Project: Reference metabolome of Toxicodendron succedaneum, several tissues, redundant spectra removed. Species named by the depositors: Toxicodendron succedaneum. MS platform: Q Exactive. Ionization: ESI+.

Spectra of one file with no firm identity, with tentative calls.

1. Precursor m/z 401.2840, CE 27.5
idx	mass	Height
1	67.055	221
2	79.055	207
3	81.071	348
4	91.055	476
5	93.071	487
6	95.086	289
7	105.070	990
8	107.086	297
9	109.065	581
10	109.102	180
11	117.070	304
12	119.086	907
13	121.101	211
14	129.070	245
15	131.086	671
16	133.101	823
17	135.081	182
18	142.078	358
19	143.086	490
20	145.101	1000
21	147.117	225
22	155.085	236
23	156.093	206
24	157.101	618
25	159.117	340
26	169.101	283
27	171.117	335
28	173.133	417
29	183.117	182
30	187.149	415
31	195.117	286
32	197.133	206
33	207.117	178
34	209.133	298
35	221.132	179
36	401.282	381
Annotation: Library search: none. Formula candidates: C29H37O+ (96% of fragment height); C21H41N2O3S+ (96% of fragment height). Under C29H37O+: assigned ions: 221.132 C17H17+, 209.133 C16H17+, 207.117 C16H15+, 197.133 C15H17+, 195.117 C15H15+, 187.149 C14H19+, 183.117 C14H15+, 173.133 C13H17+, 171.117 C13H15+, 169.101 C13H13+, 159.117 C12H15+, 157.101 C12H13+, 155.085 C12H11+, 147.117 C11H15+, 145.101 C11H13+, 143.086 C11H11+, 135.081 C9H11O+, 133.101 C10H13+, 131.086 C10H11+, 129.070 C10H9+, 121.101 C9H13+, 119.086 C9H11+, 117.070 C9H9+, 109.102 C8H13+, 109.065 C7H9O+, 107.086 C8H11+, 105.070 C8H9+, 95.086 C7H11+, 93.071 C7H9+, 91.055 C7H7+, 81.071 C6H9+, 79.055 C6H7+, 67.055 C5H7+.

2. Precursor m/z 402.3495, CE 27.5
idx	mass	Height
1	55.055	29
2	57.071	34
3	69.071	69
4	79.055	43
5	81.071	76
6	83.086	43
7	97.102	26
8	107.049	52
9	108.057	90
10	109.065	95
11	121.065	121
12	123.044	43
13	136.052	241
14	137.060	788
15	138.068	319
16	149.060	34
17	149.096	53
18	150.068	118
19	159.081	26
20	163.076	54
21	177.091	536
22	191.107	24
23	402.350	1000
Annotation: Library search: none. Formula: undetermined. By mass alone: 149.096 C10H13O+, 123.044 C7H7O2+, 121.065 C8H9O+, 109.065 C7H9O+, 107.049 C7H7O+.

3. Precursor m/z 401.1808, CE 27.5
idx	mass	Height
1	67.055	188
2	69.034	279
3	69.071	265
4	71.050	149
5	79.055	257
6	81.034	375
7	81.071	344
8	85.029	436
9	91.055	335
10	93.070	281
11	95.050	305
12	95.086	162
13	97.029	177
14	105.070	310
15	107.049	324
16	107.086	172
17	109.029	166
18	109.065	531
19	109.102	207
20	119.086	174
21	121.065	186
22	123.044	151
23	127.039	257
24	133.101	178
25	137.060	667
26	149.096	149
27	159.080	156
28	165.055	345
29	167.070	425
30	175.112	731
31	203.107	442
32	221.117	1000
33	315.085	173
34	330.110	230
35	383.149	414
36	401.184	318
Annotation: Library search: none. Formula: undetermined. Mass differences fit C6H12O6 to 221.117. By mass alone: 149.096 C10H13O+, 133.101 C10H13+, 127.039 C6H7O3+, 123.044 C7H7O2+, 121.065 C8H9O+, 119.086 C9H11+, 109.102 C8H13+, 109.065 C7H9O+, 109.029 C6H5O2+, 107.086 C8H11+, 107.049 C7H7O+, 105.070 C8H9+, 97.029 C5H5O2+, 95.086 C7H11+, 95.050 C6H7O+, 93.070 C7H9+, 91.055 C7H7+, 85.029 C4H5O2+, 71.050 C4H7O+. Possible markers: 91.055 (benzyl or tropylium).

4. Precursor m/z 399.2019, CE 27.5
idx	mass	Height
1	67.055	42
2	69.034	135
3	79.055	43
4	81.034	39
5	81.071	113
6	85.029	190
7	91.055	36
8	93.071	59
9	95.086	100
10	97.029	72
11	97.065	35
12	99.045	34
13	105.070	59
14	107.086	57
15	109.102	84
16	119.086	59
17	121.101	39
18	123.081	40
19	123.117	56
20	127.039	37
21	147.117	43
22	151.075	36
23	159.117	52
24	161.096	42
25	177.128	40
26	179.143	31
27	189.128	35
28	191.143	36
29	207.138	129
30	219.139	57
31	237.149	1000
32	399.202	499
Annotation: Likely formula C20H30O8 ([M+H]+, ion C20H31O8+). Estimated probability 0.82.
Peak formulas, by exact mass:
- m/z 67.055 C5H7+
- m/z 69.034 C4H5O+
- m/z 79.055 C6H7+
- m/z 81.071 C6H9+
- m/z 85.029 C4H5O2+
- m/z 93.071 C7H9+
- m/z 95.086 C7H11+
- m/z 97.029 C5H5O2+
- m/z 105.070 C8H9+
- m/z 107.086 C8H11+
- m/z 109.102 C8H13+
- m/z 119.086 C9H11+
- m/z 123.081 C8H11O+
- m/z 123.117 C9H15+
- m/z 147.117 C11H15+
- m/z 159.117 C12H15+
- m/z 161.096 C11H13O+
- m/z 177.128 C12H17O+
- m/z 207.138 C13H19O2+
- m/z 219.139 C14H19O2+
- m/z 237.149 C14H21O3+
- m/z 399.202 C20H31O8+ precursor

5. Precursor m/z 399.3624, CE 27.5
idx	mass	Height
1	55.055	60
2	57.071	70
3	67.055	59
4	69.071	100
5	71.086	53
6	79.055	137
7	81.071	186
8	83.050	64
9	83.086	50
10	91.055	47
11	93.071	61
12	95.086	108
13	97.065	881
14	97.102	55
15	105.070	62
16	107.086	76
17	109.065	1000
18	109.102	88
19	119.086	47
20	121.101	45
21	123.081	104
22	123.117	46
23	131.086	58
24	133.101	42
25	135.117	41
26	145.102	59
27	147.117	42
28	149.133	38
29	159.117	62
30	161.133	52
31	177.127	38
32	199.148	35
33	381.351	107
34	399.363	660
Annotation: [M+H]+ of C28H46O; best candidate, uncertain: campest-4-en-3-one, CC(C)C(C)CCC(C)C1CCC2C3CCC4=CC(=O)CCC4(C)C3CCC12C. Class: Steroids and steroid derivatives. Estimated probability 0.69.
Peak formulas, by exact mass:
- m/z 55.055 C4H7+
- m/z 57.071 C4H9+
- m/z 67.055 C5H7+
- m/z 69.071 C5H9+
- m/z 71.086 C5H11+
- m/z 79.055 C6H7+
- m/z 81.071 C6H9+
- m/z 83.050 C5H7O+
- m/z 83.086 C6H11+
- m/z 91.055 C7H7+
- m/z 93.071 C7H9+
- m/z 95.086 C7H11+
- m/z 97.065 C6H9O+
- m/z 97.102 C7H13+
- m/z 105.070 C8H9+
- m/z 107.086 C8H11+
- m/z 109.065 C7H9O+
- m/z 109.102 C8H13+
- m/z 119.086 C9H11+
- m/z 121.101 C9H13+
- m/z 123.081 C8H11O+
- m/z 123.117 C9H15+
- m/z 131.086 C10H11+
- m/z 133.101 C10H13+
- m/z 135.117 C10H15+
- m/z 145.102 C11H13+
- m/z 147.117 C11H15+
- m/z 159.117 C12H15+
- m/z 161.133 C12H17+
- m/z 381.351 C28H45+ (H2O lost)
- m/z 399.363 C28H47O+ precursor
Structure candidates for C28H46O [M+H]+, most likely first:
- campest-4-en-3-one, CC(C)C(C)CCC(C)C1CCC2C3CCC4=CC(=O)CCC4(C)C3CCC12C, p=69%
- CCC(C)CCCC(C)C1CCC2C3CCC4=CC(=O)CCC4(C)C3CCC12C, p=3%
- not listed, p=28%

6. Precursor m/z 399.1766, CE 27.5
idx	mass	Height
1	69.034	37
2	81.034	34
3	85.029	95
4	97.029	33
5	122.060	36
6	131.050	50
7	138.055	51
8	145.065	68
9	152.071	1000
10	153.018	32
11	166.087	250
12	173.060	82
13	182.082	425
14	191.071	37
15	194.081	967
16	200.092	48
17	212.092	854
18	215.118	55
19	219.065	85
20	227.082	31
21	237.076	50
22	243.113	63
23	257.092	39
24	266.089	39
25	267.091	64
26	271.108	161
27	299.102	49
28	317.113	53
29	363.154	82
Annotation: Best ion formula, uncertain: C18H27N2O8+. Estimated probability 0.84.
Peak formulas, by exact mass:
- m/z 85.029 C4H5O2+
- m/z 131.050 C9H7O+
- m/z 138.055 C7H8NO2+
- m/z 145.065 C10H9O+
- m/z 152.071 C8H10NO2+
- m/z 166.087 C9H12NO2+
- m/z 173.060 C11H9O2+
- m/z 182.082 C9H12NO3+
- m/z 194.081 C10H12NO3+
- m/z 200.092 C9H14NO4+
- m/z 212.092 C10H14NO4+
- m/z 215.118 C13H15N2O+
- m/z 219.065 C12H11O4+
- m/z 237.076 C12H13O5+
- m/z 271.108 C15H15N2O3+
- m/z 317.113 C16H17N2O5+ (C2H10O3 lost)

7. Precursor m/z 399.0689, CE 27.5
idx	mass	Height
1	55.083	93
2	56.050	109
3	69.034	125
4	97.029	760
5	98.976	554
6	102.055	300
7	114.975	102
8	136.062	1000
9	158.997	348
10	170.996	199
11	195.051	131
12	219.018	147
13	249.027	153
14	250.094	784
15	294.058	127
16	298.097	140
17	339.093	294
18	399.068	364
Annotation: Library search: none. Formula: undetermined. By mass alone: 136.062 C5H6N5+, 102.055 C4H8NO2+, 97.029 C5H5O2+. Possible markers: 136.062 (protonated adenine).

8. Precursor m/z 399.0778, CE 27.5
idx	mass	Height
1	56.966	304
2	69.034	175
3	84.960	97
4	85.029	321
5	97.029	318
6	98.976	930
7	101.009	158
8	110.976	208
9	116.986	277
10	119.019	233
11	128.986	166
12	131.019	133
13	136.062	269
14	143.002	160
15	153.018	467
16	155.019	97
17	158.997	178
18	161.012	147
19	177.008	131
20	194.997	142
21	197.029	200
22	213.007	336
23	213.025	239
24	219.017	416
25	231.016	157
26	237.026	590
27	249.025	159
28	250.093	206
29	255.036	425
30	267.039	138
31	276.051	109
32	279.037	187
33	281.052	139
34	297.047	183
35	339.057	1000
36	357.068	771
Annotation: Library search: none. Formula: undetermined. Mass differences fit C2H2O to 357.068, C2H4O2 to 339.057, C6H10O5 to 237.026. By mass alone: 136.062 C5H6N5+, 97.029 C5H5O2+. Possible markers: 136.062 (protonated adenine).

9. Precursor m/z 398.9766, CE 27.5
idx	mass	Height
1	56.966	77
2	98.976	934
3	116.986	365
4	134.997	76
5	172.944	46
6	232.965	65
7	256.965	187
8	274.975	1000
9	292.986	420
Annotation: Likely inorganic or metal-containing ion. Estimated probability 0.80.

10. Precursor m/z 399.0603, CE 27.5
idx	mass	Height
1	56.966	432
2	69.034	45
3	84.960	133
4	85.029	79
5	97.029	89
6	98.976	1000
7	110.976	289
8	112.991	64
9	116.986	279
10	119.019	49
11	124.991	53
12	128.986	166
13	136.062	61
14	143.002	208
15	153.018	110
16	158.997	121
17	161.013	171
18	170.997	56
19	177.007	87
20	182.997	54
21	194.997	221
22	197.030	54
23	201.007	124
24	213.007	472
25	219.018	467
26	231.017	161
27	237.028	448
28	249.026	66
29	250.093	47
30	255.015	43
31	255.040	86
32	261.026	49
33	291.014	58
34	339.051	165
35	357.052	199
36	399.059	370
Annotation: Reads as calcium adduct ion (CaC15H19O10+). Estimated probability 0.56.

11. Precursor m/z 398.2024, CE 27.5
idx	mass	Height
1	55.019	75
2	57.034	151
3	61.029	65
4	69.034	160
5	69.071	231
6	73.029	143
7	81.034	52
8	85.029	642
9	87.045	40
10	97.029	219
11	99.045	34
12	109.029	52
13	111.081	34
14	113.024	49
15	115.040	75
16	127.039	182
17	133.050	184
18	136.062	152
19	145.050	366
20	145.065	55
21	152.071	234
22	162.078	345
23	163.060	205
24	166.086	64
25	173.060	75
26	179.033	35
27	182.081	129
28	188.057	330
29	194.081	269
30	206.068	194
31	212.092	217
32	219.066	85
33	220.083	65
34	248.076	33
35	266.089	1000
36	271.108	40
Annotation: Best ion formula, uncertain: C16H32NO10+. Estimated probability 0.57.
Peak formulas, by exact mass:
- m/z 55.019 C3H3O+
- m/z 57.034 C3H5O+
- m/z 61.029 C2H5O2+
- m/z 69.034 C4H5O+
- m/z 69.071 C5H9+
- m/z 73.029 C3H5O2+
- m/z 81.034 C5H5O+
- m/z 85.029 C4H5O2+
- m/z 87.045 C4H7O2+
- m/z 97.029 C5H5O2+
- m/z 109.029 C6H5O2+
- m/z 113.024 C5H5O3+
- m/z 115.040 C5H7O3+
- m/z 127.039 C6H7O3+
- m/z 133.050 C5H9O4+
- m/z 145.050 C6H9O4+
- m/z 145.065 C10H9O+
- m/z 152.071 C8H10NO2+
- m/z 163.060 C6H11O5+
- m/z 166.086 C9H12NO2+
- m/z 173.060 C11H9O2+
- m/z 182.081 C9H12NO3+
- m/z 194.081 C10H12NO3+
- m/z 212.092 C10H14NO4+

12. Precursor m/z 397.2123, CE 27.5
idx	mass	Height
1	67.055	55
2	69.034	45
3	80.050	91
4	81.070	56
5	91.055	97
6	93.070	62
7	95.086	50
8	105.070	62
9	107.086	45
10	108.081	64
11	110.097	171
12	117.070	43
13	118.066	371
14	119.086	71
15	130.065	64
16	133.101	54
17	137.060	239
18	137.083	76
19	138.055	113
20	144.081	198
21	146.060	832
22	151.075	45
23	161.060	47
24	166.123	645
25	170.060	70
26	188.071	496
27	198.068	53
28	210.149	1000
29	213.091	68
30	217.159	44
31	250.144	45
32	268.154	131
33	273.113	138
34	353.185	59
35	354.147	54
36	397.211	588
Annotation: Likely formula C23H28N2O4 ([M+H]+, ion C23H29N2O4+). Estimated probability 0.84.
Peak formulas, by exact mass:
- m/z 67.055 C5H7+
- m/z 69.034 C4H5O+
- m/z 80.050 C5H6N+
- m/z 81.070 C6H9+
- m/z 91.055 C7H7+
- m/z 93.070 C7H9+
- m/z 95.086 C7H11+
- m/z 105.070 C8H9+
- m/z 107.086 C8H11+
- m/z 108.081 C7H10N+
- m/z 110.097 C7H12N+
- m/z 117.070 C9H9+
- m/z 118.066 C8H8N+
- m/z 119.086 C9H11+
- m/z 130.065 C9H8N+
- m/z 133.101 C10H13+
- m/z 137.060 C8H9O2+
- m/z 138.055 C7H8NO2+
- m/z 144.081 C10H10N+
- m/z 146.060 C9H8NO+
- m/z 151.075 C9H11O2+
- m/z 161.060 C10H9O2+
- m/z 166.123 C10H16NO+
- m/z 170.060 C11H8NO+
- m/z 188.071 C11H10NO2+
- m/z 210.149 C12H20NO2+
- m/z 213.091 C14H13O2+
- m/z 217.159 C15H21O+
- m/z 250.144 C14H20NO3+
- m/z 268.154 C14H22NO4+
- m/z 273.113 C16H17O4+
- m/z 397.211 C23H29N2O4+ precursor

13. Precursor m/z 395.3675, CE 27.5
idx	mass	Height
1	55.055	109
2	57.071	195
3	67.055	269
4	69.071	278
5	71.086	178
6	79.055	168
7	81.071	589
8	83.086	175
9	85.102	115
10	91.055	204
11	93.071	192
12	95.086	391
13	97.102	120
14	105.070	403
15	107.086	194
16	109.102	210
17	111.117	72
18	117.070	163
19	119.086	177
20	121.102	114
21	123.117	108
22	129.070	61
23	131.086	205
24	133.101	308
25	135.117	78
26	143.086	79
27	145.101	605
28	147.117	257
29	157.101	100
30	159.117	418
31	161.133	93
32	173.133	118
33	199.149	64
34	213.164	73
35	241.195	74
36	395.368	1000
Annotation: Likely formula C29H50O2 ([M+H-2H2O]+, ion C29H47+). Class: Steroids and steroid derivatives. Estimated probability 0.86.
Peak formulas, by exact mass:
- m/z 55.055 C4H7+
- m/z 57.071 C4H9+
- m/z 67.055 C5H7+
- m/z 69.071 C5H9+
- m/z 71.086 C5H11+
- m/z 79.055 C6H7+
- m/z 81.071 C6H9+
- m/z 83.086 C6H11+
- m/z 85.102 C6H13+
- m/z 91.055 C7H7+
- m/z 93.071 C7H9+
- m/z 95.086 C7H11+
- m/z 97.102 C7H13+
- m/z 105.070 C8H9+
- m/z 107.086 C8H11+
- m/z 109.102 C8H13+
- m/z 111.117 C8H15+
- m/z 117.070 C9H9+
- m/z 119.086 C9H11+
- m/z 121.102 C9H13+
- m/z 123.117 C9H15+
- m/z 129.070 C10H9+
- m/z 131.086 C10H11+
- m/z 133.101 C10H13+
- m/z 135.117 C10H15+
- m/z 143.086 C11H11+
- m/z 145.101 C11H13+
- m/z 147.117 C11H15+
- m/z 157.101 C12H13+
- m/z 159.117 C12H15+
- m/z 161.133 C12H17+
- m/z 173.133 C13H17+
- m/z 199.149 C15H19+
- m/z 213.164 C16H21+
- m/z 241.195 C18H25+
- m/z 395.368 C29H47+ precursor

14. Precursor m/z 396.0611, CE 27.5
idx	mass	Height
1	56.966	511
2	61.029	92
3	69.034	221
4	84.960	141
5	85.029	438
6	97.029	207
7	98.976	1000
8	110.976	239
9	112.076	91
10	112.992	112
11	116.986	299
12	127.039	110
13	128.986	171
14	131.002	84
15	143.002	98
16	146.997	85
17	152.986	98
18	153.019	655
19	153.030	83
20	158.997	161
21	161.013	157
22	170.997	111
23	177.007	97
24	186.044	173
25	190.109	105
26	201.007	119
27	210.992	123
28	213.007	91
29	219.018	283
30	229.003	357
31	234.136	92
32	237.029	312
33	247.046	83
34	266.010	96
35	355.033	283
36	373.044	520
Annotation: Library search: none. Formula: undetermined. By mass alone: 153.030 C6H5N2O3+, 127.039 C6H7O3+, 97.029 C5H5O2+.

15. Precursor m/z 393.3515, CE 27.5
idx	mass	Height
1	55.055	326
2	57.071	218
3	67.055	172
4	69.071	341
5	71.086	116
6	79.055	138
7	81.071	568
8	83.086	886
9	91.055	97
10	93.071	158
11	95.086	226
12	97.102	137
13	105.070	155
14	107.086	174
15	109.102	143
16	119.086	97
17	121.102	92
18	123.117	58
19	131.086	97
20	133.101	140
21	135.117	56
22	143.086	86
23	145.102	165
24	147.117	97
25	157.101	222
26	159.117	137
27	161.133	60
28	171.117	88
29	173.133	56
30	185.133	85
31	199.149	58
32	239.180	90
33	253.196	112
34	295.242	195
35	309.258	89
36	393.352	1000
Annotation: Best ion formula, uncertain: C29H45+. Estimated probability 0.83.
Peak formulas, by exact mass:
- m/z 55.055 C4H7+
- m/z 57.071 C4H9+
- m/z 67.055 C5H7+
- m/z 69.071 C5H9+
- m/z 71.086 C5H11+
- m/z 79.055 C6H7+
- m/z 81.071 C6H9+
- m/z 83.086 C6H11+
- m/z 91.055 C7H7+
- m/z 93.071 C7H9+
- m/z 95.086 C7H11+
- m/z 97.102 C7H13+
- m/z 105.070 C8H9+
- m/z 107.086 C8H11+
- m/z 109.102 C8H13+
- m/z 119.086 C9H11+
- m/z 121.102 C9H13+
- m/z 123.117 C9H15+
- m/z 131.086 C10H11+
- m/z 133.101 C10H13+
- m/z 135.117 C10H15+
- m/z 143.086 C11H11+
- m/z 145.102 C11H13+
- m/z 147.117 C11H15+
- m/z 157.101 C12H13+
- m/z 159.117 C12H15+
- m/z 161.133 C12H17+
- m/z 171.117 C13H15+
- m/z 173.133 C13H17+
- m/z 185.133 C14H17+
- m/z 199.149 C15H19+
- m/z 239.180 C18H23+
- m/z 253.196 C19H25+
- m/z 295.242 C22H31+ (C7H14 lost)
- m/z 309.258 C23H33+ (C6H12 lost)
- m/z 393.352 C29H45+ precursor
Structure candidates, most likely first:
- 7alpha-Hydroxystigmasterol, CCC(C=CC(C)C1CCC2C3C(O)C=C4CC(O)CCC4(C)C3CCC12C)C(C)C as [M+H-2H2O]+, p=8%
- CCC(C=CC(C)C1CCC2C3C=CC4=CC=CCC4(C)C3CCC12C)C(C)C as [M+H]+, p=5%
- CCC(C=CC(C)C1CCC2C3CC=C4CC(O)CC(O)C4(C)C3CCC12C)C(C)C as [M+H-2H2O]+, p=5%
- not listed, p=82%

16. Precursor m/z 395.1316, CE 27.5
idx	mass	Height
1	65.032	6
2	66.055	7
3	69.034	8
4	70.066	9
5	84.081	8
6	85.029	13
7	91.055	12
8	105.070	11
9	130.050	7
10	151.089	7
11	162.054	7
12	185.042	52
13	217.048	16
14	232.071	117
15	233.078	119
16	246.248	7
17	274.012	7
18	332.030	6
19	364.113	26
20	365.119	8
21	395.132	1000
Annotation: Likely Syringin, COc1cc(C=CCO)cc(OC)c1OC1OC(CO)C(O)C(O)C1O or a close isomer (C17H24O9, [M+Na]+). Class: Organooxygen compounds. Estimated probability 0.88.
Peak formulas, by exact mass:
- m/z 69.034 C4H5O+
- m/z 85.029 C4H5O2+
- m/z 91.055 C7H7+
- m/z 105.070 C8H9+
- m/z 185.042 C6H10NaO5+
- m/z 217.048 C10H10NaO4+
- m/z 232.071 C11H13NaO4+•
- m/z 233.078 C11H14NaO4+
- m/z 364.113 C16H21NaO8+•
- m/z 395.132 C17H24NaO9+ precursor
Structure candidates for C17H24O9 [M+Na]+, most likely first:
- Syringin, COc1cc(C=CCO)cc(OC)c1OC1OC(CO)C(O)C(O)C1O, p=88%
- not listed, p=12%
